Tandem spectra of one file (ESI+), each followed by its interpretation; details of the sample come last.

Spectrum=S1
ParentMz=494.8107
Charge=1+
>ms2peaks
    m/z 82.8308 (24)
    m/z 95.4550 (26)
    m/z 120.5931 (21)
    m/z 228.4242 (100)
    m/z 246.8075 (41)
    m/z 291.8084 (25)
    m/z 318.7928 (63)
Reads as inorganic or metal-containing ion. Confidence 0.80. Retention time: 18.7 min. Energy setting: 50.

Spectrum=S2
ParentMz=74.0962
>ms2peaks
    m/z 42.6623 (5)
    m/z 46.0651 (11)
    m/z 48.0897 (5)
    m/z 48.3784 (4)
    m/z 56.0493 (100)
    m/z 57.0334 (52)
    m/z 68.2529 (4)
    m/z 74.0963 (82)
Ion formula probably C4H12N+. The spectrum may be mixed. Retention time: 18.7 min. Energy setting: 50.

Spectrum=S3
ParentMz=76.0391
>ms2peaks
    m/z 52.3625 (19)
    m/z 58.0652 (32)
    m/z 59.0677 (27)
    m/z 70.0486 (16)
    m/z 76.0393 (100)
Ion formula probably C2H6NO2+. A better scan would help confirm this. Retention time: 18.7 min. Energy setting: 50.

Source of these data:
Organism: Escherichia coli
Acquired on: Thermo Orbitrap Exploris 240
Run details: time: 2 h; material: culture supernatant; dose: 4x MIC; strain: clinical isolate
Data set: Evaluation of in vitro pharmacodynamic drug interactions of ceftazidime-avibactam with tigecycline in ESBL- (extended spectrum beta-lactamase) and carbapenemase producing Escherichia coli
